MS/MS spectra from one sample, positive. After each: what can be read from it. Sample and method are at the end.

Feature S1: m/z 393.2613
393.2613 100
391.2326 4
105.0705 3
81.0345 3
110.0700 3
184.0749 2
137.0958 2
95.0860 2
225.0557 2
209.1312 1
Low-mass fragments fit 137.0958 C9H13O+, 105.0705 C8H9+, 95.0860 C7H11+. RT 442 s.

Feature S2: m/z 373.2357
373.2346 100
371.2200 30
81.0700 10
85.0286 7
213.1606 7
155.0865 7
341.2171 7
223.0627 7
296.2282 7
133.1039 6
Best ion formula, uncertain: C21H34NaO4+. RT 440 s.

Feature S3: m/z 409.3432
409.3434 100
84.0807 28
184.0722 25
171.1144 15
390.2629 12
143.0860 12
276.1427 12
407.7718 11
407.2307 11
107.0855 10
Low-mass fragments fit 143.0860 C11H11+, 107.0855 C8H11+, 84.0807 C5H10N+. RT 445 s.

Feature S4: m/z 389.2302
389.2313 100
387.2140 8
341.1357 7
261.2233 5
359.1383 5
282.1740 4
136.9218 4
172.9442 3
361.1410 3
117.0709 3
Best ion formula, uncertain: C21H34NaO5+. RT 442 s.

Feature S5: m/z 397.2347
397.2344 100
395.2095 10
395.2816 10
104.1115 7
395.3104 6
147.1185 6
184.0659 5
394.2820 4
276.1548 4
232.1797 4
Best ion formula, uncertain: C23H34NaO4+. This scan alone may not settle the call. RT 440 s.

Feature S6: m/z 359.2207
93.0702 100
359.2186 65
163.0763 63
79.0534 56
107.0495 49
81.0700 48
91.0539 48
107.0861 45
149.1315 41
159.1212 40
Best ion formula, uncertain: C20H32NaO4+. This scan alone may not settle the call. Estimated probability 0.79. RT 440 s.
Annotated peaks: 79.0534 = C6H7+; 81.0700 = C6H9+; 91.0539 = C7H7+; 93.0702 = C7H9+; 107.0495 = C7H7O+; 107.0861 = C8H11+; 163.0763 = C10H11O2+ (loss of C10H21NaO2); 359.2186 = C20H32NaO4+ (precursor)

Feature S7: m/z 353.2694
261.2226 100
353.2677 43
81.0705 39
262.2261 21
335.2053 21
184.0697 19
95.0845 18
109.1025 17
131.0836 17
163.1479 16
The ion is C21H37O4+. RT 442 s.

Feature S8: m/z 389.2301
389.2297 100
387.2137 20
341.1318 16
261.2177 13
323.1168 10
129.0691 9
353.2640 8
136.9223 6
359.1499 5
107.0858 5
Best ion formula, uncertain: C21H34NaO5+. RT 441 s.

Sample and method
Organism or sample type: Homo sapiens
Acquired on: maXis 4G
Preparation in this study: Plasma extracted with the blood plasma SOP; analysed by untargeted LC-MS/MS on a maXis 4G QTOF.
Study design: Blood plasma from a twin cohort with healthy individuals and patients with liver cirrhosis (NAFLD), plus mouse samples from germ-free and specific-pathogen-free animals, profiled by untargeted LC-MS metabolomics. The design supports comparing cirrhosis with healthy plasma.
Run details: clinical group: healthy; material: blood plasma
Dataset: Nobel twin study blood plasma
